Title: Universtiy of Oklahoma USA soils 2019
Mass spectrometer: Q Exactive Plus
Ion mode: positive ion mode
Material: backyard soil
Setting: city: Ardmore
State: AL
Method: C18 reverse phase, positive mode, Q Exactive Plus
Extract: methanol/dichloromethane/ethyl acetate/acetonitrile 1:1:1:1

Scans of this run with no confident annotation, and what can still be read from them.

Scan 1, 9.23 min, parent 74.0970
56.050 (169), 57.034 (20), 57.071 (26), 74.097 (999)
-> Losses from the precursor: NH3 to 57.071. Ion formula probably C4H12N+.

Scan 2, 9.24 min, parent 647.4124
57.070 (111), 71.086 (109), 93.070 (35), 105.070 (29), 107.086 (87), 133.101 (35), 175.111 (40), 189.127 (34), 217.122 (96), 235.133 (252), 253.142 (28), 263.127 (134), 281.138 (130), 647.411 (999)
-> Ion formula probably C35H60NaO9+. This scan alone may not settle the call.

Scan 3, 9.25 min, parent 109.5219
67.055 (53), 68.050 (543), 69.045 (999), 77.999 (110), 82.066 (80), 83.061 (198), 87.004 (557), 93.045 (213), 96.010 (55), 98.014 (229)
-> No confident match or formula.

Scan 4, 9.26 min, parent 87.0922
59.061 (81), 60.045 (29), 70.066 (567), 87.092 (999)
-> Losses from the precursor: NH3 to 70.066, C2H4 to 59.061. [M+H]+ of C4H10N2; best candidate, uncertain: Piperazine, C1CNCCN1.
Structure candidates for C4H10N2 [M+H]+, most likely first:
Piperazine, C1CNCCN1 69%
pyrrolidin-3-amine, NC1CCNC1 4%
something else 27%

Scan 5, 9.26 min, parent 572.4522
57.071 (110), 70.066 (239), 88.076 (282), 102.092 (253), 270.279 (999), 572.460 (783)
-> Small ions: 88.076 C4H10NO+, 70.066 C4H8N+, 57.071 C4H9+. Commonly read as 70.066 (proline immonium), though other structures fit. Formula candidates: C32H62NO7+, score 0.88.

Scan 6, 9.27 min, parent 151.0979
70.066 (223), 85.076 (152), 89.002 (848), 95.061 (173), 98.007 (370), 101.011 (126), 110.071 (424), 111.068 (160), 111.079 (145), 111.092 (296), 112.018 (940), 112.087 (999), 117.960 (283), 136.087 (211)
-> Ion formula C7H11N4+; adduct and structure open. This scan alone may not settle the call.

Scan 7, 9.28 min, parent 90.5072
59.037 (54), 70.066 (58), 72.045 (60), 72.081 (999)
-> Unassigned.

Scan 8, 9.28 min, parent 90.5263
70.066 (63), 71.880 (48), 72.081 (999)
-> Unknown.

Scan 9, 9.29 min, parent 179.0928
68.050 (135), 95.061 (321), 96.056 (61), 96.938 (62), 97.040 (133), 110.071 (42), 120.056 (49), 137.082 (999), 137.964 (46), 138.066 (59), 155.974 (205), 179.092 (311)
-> Losses from the precursor: C2H2O to 137.082. Ion formula C8H11N4O+; adduct and structure open. This scan alone may not settle the call.

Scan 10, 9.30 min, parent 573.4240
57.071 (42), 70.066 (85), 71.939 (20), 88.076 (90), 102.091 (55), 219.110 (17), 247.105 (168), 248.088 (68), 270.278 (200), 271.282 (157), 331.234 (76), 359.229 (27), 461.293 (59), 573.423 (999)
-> Ion formula probably C32H58N2NaO5+. Another ion of the same compound would help confirm this.

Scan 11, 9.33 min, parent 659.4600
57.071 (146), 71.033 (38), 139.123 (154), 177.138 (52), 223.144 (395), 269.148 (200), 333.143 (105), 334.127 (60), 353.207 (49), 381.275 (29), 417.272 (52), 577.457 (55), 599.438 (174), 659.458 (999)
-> Losses from the precursor: C2H4O2 to 599.438. Ion formula probably C36H64N2NaO7+.

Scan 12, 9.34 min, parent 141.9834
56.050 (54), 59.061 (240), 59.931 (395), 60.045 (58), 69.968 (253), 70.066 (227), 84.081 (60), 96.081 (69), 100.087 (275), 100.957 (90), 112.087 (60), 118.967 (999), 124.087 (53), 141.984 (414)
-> No annotation.

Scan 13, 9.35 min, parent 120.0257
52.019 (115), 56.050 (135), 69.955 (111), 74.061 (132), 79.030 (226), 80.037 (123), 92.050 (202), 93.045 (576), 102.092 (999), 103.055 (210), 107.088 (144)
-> Unknown.

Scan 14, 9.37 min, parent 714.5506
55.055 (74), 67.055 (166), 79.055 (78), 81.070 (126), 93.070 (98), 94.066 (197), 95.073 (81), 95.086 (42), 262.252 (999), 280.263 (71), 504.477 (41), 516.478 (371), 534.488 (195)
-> Losses from the precursor: C6H12O6 to 534.488. A weak lead: HexCer 34:2;O3, C40H75NO9, [M+H]+.

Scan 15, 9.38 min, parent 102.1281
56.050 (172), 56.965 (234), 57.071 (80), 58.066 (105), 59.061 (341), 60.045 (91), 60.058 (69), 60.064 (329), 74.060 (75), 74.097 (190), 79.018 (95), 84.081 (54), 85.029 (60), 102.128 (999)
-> Losses from the precursor: C2H4 to 74.097, C2H7N to 57.071. Ion formula probably C6H16N+.

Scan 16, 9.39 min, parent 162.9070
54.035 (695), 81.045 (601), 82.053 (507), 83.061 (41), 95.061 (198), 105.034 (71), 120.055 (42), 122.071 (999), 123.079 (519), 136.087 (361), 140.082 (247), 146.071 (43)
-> Unknown.

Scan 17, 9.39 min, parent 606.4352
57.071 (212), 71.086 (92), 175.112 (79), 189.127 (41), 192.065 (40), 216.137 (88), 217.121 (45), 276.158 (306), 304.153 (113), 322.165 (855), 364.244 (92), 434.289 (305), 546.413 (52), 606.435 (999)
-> Small ions: 71.086 C5H11+, 57.071 C4H9+.

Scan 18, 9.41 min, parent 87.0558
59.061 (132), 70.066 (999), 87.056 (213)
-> Losses from the precursor: CO to 59.061. Ion formula probably C3H7N2O+. This spectrum alone may not be enough to confirm it.

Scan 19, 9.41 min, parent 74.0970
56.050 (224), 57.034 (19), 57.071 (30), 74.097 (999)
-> Losses from the precursor: NH3 to 57.071. Ion formula probably C4H12N+.

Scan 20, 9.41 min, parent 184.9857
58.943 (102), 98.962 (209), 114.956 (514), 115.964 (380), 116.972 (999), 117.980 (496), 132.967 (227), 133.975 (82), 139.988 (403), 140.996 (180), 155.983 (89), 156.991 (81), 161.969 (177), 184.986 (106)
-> Reads as inorganic or metal-containing ion.

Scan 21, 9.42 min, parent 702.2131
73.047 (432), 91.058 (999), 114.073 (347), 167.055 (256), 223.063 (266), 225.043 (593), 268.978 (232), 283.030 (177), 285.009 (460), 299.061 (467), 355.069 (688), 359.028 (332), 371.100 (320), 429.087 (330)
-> Reads as siloxane background ion.

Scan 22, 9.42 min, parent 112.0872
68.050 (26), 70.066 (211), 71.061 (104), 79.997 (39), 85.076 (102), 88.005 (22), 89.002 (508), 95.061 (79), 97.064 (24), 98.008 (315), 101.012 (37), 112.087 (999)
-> Losses from the precursor: NH3 to 95.061, HCN to 85.076. Ion C5H10N3+, likely [M+H]+ of C5H9N3; structure open.

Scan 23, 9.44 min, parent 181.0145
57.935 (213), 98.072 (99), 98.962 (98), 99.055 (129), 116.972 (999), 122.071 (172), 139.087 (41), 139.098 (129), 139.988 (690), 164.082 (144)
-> Reads as inorganic or metal-containing ion.

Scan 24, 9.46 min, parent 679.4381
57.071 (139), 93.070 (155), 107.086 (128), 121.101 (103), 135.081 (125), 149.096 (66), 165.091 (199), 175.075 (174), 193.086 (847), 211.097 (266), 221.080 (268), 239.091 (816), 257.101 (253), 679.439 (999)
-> Small ions: 135.081 C9H11O+, 121.101 C9H13+, 107.086 C8H11+, 93.070 C7H9+, 57.071 C4H9+. Formula candidates: C36H64NaO10+, score 0.16.

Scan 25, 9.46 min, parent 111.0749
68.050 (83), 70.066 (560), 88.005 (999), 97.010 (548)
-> Not annotated.

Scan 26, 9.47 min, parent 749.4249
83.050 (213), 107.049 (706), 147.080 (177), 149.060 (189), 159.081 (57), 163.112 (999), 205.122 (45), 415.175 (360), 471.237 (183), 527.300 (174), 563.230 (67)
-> Small ions: 83.050 C5H7O+. Formula candidates: C44H61O10+, score 0.58. If right, neutral C44H60O10, [M+H]+.

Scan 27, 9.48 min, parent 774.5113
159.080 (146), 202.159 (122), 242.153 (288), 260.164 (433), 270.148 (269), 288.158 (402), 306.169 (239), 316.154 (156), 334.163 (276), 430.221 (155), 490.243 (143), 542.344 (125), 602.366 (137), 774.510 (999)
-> Unknown.

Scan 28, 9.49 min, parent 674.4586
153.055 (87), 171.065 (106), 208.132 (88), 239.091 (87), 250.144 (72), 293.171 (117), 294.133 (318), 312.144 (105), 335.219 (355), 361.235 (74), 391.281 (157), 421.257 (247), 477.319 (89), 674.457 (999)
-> No confident match or formula.

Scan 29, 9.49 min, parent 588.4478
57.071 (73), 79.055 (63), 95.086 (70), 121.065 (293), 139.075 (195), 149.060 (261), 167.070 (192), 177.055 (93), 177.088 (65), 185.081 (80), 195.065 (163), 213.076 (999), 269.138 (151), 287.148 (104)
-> Ion C32H62NO8+, likely [M+NH4]+ of C32H58O8; structure open. Likely class: Carboxylic acids and derivatives.
Structure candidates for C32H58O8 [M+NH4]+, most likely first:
tris(2-ethylhexyl) 2-acetyloxypropane-1,2,3-tricarboxylate, CCCCC(CC)COC(=O)CC(CC(=O)OCC(CC)CCCC)(OC(C)=O)C(=O)OCC(CC)CCCC 27%
something else 73%
